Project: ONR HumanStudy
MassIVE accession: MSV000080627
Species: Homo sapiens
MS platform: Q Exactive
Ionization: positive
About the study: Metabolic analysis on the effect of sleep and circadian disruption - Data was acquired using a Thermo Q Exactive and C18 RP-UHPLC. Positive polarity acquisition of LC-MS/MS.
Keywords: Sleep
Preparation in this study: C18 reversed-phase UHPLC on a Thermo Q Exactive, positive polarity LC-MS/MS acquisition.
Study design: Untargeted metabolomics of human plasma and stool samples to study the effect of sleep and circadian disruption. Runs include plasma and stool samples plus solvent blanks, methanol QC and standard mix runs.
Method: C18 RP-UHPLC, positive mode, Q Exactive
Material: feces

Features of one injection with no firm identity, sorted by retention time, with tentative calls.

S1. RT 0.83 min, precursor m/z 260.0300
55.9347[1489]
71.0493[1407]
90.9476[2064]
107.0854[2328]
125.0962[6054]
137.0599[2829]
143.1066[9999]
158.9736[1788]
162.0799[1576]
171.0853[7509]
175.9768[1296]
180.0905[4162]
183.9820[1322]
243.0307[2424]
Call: Small ions: 107.0854 C8H11+.

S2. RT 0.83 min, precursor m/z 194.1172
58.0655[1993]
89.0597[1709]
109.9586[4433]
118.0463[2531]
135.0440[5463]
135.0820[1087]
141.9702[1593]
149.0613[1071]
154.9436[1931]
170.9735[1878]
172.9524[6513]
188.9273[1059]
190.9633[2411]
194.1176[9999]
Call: C11H16NO2+; most likely C11H15NO2 as [M+H]+. No structure assigned. Some main peaks are unassigned, so the spectrum may be mixed.

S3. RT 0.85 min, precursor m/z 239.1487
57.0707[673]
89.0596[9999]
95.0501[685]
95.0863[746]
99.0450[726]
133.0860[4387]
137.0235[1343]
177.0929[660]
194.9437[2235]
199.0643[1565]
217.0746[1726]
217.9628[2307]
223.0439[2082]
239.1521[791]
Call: C10H23O6+; most likely C10H22O6 as [M+H]+. No structure assigned. Confidence 0.84.
Ranked candidates for C10H22O6 [M+H]+: pentaethylene glycol, OCCOCCOCCOCCOCCO, p=43%; not listed, p=57%
Peak assignments: 133.0860 = C6H13O3+; 99.0450 = C5H7O2+; 95.0863 = C7H11+; 95.0501 = C6H7O+; 89.0596 = C4H9O2+; 57.0707 = C4H9+

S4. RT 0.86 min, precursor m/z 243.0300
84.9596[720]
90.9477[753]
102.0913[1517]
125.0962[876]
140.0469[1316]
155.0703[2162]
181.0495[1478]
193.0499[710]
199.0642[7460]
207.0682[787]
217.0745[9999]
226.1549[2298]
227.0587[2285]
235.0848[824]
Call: Reads as iron adduct ion (FeC7H13N3O3+). Confidence 0.73.

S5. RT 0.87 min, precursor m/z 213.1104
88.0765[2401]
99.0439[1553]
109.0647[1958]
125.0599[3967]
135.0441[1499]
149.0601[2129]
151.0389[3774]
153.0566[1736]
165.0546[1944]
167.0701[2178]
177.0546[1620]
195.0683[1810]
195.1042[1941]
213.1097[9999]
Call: Small ions: 88.0765 C4H10NO+.

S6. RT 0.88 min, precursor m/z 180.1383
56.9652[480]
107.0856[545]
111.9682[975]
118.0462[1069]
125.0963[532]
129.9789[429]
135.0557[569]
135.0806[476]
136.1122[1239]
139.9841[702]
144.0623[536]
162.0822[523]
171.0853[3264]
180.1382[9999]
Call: Tentative composition C11H18NO+.

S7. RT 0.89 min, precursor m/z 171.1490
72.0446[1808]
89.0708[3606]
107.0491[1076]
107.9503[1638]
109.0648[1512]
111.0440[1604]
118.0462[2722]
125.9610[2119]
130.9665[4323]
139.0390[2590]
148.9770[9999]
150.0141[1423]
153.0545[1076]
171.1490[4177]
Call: Tentative composition C9H19N2O+. Some main peaks are unassigned, so the spectrum may be mixed.

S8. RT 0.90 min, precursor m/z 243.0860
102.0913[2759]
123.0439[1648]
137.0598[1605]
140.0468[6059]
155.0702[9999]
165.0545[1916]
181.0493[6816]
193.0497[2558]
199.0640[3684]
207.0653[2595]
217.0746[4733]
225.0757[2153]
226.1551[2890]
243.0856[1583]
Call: Tentatively 2,3-dihydroxy-1-(4-hydroxy-3,5-dimethoxyphenyl)propan-1-one, COc1cc(C(=O)C(O)CO)cc(OC)c1O (C11H14O6, [M+H]+). Confidence 0.55.
Ranked candidates for C11H14O6 [M+H]+: 2,3-dihydroxy-1-(4-hydroxy-3,5-dimethoxyphenyl)propan-1-one, COc1cc(C(=O)C(O)CO)cc(OC)c1O, p=55%; methyl 2-hydroxy-2-(4-hydroxy-3,5-dimethoxyphenyl)acetate, COC(=O)C(O)c1cc(OC)c(O)c(OC)c1, p=4%; syringylglycerol, COc1cc(C(=O)OCCO)cc(OC)c1O, p=3%; not listed, p=38%
Peak assignments: 243.0856 = C11H15O6+ (precursor); 225.0757 = C11H13O5+ loss of H2O; 207.0653 = C11H11O4+ loss of 2 H2O; 193.0497 = C10H9O4+ loss of CH6O2; 181.0493 = C9H9O4+ loss of C2H6O2; 165.0545 = C9H9O3+ loss of C2H6O3; 155.0702 = C8H11O3+ loss of C3H4O3; 137.0598 = C8H9O2+; 123.0439 = C7H7O2+

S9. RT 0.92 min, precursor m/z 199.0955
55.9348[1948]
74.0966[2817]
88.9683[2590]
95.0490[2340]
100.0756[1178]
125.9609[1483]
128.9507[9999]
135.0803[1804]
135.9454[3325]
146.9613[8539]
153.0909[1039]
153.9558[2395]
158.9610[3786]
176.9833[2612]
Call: Ion formula C10H15O4+; adduct and structure open. This scan alone may not settle the call. Some main peaks are unassigned, so the spectrum may be mixed.

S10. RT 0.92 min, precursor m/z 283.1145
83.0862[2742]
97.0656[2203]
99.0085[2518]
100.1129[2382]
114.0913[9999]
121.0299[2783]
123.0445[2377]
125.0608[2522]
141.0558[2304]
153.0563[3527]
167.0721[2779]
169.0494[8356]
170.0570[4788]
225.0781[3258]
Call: Small ions: 125.0608 C7H9O2+, 99.0085 C4H3O3+, 97.0656 C6H9O+, 83.0862 C6H11+.

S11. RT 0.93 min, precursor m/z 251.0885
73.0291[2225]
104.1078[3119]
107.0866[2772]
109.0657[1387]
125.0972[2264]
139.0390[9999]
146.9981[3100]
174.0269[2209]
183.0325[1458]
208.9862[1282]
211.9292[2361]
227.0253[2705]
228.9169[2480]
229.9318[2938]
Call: Small ions: 109.0657 C7H9O+, 107.0866 C8H11+, 73.0291 C3H5O2+.

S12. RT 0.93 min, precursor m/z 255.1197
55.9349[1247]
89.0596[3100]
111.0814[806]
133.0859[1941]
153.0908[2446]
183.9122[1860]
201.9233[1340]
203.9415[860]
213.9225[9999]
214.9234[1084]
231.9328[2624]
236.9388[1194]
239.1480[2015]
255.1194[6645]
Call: Tentative composition C11H20NaO5+. This spectrum alone may not be enough to confirm it. Some main peaks are unassigned, so the spectrum may be mixed.

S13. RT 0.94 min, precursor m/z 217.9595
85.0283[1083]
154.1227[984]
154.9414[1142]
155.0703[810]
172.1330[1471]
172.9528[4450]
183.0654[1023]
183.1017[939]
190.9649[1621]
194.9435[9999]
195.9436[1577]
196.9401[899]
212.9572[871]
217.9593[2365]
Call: Reads as iron adduct ion (FeC8H6N2S+). Confidence 0.87.

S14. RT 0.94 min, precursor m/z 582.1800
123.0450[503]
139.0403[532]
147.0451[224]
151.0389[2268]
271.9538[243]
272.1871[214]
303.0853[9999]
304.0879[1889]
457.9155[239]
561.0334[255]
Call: Formula candidates: C26H32NO14+ (score 0.51, explains 86%). The first would be C26H28O14 as [M+NH4]+. If C26H32NO14+: assigned ions: 303.0853 C16H15O6+, 151.0389 C8H7O3+, 123.0450 C7H7O2+.

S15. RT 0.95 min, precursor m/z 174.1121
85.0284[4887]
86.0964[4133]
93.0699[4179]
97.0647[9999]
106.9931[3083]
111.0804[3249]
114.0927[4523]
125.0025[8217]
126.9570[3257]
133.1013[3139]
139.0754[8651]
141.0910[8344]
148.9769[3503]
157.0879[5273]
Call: C8H16NO3+; most likely C8H15NO3 as [M+H]+. No structure assigned.

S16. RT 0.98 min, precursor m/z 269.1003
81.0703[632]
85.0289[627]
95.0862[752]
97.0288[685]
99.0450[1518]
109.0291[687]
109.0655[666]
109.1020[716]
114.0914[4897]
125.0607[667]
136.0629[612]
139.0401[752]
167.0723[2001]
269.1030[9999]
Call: Small ions: 125.0607 C7H9O2+, 109.1020 C8H13+, 109.0655 C7H9O+, 109.0291 C6H5O2+, 99.0450 C5H7O2+, 95.0862 C7H11+, 85.0289 C4H5O2+, 81.0703 C6H9+.

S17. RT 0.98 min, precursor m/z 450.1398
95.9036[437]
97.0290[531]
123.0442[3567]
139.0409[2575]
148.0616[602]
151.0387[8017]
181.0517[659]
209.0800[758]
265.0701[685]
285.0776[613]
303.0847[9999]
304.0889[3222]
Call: Tentative composition C21H24NO10+. Confidence 0.52.
Ranked candidates for C21H23NO10 [M+H]+: O=C(O)CCC(NCc1c(O)cc(O)c2c1OC(c1ccc(O)c(O)c1)C(O)C2)C(=O)O (in silico), p=14%; not listed, p=86%
Peak assignments: 303.0847 = C16H15O6+; 265.0701 = C13H13O6+; 209.0800 = C11H13O4+; 151.0387 = C8H7O3+; 148.0616 = C5H10NO4+; 123.0442 = C7H7O2+; 97.0290 = C5H5O2+

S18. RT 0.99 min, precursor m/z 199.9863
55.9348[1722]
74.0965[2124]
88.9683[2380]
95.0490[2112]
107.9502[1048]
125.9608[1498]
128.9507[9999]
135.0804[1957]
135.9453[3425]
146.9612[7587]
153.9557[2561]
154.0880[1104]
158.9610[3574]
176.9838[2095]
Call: Reads as iron adduct ion (FeC5H8N2O3+). This scan alone may not settle the call. Confidence 0.87.

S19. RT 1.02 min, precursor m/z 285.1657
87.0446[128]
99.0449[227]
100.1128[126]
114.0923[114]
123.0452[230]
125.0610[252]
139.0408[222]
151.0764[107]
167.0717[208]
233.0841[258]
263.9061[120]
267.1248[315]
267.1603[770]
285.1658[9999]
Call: Small ions: 123.0452 C7H7O2+, 114.0923 C6H12NO+, 100.1128 C6H14N+, 99.0449 C5H7O2+, 87.0446 C4H7O2+.

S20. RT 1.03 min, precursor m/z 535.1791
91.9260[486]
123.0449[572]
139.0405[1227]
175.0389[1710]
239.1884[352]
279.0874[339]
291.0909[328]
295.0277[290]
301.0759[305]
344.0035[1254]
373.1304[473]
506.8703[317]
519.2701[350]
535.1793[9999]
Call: Tentative composition C24H32NaO12+. This scan alone may not settle the call. Confidence 0.83.
Peak assignments: 535.1793 = C24H32NaO12+ (precursor); 373.1304 = C20H21O7+; 301.0759 = C9H17O11+; 291.0909 = C8H19O11+; 279.0874 = C14H15O6+; 175.0389 = C10H7O3+; 123.0449 = C7H7O2+

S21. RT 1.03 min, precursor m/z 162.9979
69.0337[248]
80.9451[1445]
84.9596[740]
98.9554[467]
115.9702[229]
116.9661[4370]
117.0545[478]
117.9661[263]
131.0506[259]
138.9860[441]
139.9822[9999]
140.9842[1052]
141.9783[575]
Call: Reads as inorganic or metal-containing ion. Confidence 0.80.

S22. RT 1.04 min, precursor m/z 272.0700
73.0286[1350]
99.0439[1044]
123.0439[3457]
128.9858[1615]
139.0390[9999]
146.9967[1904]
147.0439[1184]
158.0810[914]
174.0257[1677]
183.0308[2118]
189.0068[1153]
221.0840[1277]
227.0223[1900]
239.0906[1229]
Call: Small ions: 73.0286 C3H5O2+.

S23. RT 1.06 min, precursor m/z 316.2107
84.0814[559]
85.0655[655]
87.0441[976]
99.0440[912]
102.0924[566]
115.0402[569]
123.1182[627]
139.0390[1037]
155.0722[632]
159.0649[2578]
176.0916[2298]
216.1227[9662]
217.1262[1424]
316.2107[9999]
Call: Tentatively COC(=O)CCC(=O)OCCN1C(C)(C)CC(O)CC1(C)C (C16H29NO5, [M+H]+). Confidence 0.62.
Ranked candidates for C16H29NO5 [M+H]+: COC(=O)CCC(=O)OCCN1C(C)(C)CC(O)CC1(C)C, p=62%; C=C(CC(=O)OC)OOCCN1C(C)(C)CC(O)CC1(C)C, p=6%; COC(=O)CCC(=O)OCCN1C(C)(C)CCC(O)C1(C)C, p=3%; not listed, p=29%
Peak assignments: 316.2107 = C16H30NO5+ (precursor); 216.1227 = C10H18NO4+; 176.0916 = C7H14NO4+; 159.0649 = C7H11O4+; 139.0390 = C7H7O3+; 115.0402 = C5H7O3+; 102.0924 = C5H12NO+; 99.0440 = C5H7O2+; 87.0441 = C4H7O2+; 85.0655 = C5H9O+; 84.0814 = C5H10N+

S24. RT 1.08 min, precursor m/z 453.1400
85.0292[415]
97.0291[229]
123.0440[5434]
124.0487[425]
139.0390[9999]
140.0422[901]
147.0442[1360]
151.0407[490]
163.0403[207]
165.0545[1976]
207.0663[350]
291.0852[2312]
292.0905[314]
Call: Tentatively Catechin 7-O-glucopyranoside, OCC1OC(Oc2cc(O)c3c(c2)OC(c2ccc(O)c(O)c2)C(O)C3)C(O)C(O)C1O or a related isomer (C21H24O11, [M+H]+). Likely class: Flavonoids. Confidence 0.50.
Ranked candidates for C21H24O11 [M+H]+: Catechin 7-O-glucopyranoside, OCC1OC(Oc2cc(O)c3c(c2)OC(c2ccc(O)c(O)c2)C(O)C3)C(O)C(O)C1O, p=50%; Catechin-5-O-glucoside, OCC1OC(Oc2cc(O)cc3c2CC(O)C(c2ccc(O)c(O)c2)O3)C(O)C(O)C1O, p=17%; Catechin 4'-O-glucopyranoside, OCC1OC(Oc2ccc(C3Oc4cc(O)cc(O)c4CC3O)cc2O)C(O)C(O)C1O, p=7%; Catechin 3'-glucoside, OCC1OC(Oc2cc(C3Oc4cc(O)cc(O)c4CC3O)ccc2O)C(O)C(O)C1O, p=5%; not listed, p=21%
Peak assignments: 291.0852 = C15H15O6+; 165.0545 = C9H9O3+; 147.0442 = C9H7O2+; 139.0390 = C7H7O3+; 123.0440 = C7H7O2+; 85.0292 = C4H5O2+

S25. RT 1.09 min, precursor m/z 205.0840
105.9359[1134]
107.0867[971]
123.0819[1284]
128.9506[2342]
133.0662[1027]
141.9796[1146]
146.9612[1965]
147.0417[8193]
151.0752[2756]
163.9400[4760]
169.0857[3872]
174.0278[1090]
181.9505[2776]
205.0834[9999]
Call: Tentative composition C10H14NaO3+.

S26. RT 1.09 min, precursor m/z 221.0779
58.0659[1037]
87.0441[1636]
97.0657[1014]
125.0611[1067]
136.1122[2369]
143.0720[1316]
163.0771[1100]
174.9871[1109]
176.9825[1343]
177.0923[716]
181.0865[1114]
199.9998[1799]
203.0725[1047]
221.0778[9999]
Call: C10H14NaO4+; most likely C10H14O4 as [M+Na]+. No structure assigned.

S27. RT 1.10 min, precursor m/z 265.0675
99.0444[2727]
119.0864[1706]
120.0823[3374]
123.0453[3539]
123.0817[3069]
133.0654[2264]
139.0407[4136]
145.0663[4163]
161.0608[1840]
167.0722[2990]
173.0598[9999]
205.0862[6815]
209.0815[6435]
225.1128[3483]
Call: No confident match or formula.

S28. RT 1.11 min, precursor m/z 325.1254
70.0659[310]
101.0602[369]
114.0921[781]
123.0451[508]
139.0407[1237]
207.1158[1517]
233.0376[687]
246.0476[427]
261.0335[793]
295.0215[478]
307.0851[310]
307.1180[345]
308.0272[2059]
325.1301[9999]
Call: Small ions: 123.0451 C7H7O2+, 114.0921 C6H12NO+, 70.0659 C4H8N+.

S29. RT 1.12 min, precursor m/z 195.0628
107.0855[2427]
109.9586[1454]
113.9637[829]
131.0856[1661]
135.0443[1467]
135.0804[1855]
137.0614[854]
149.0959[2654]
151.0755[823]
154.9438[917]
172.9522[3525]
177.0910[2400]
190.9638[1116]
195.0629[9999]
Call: Tentative composition C8H12NaO4+. This ion alone may not settle the call.
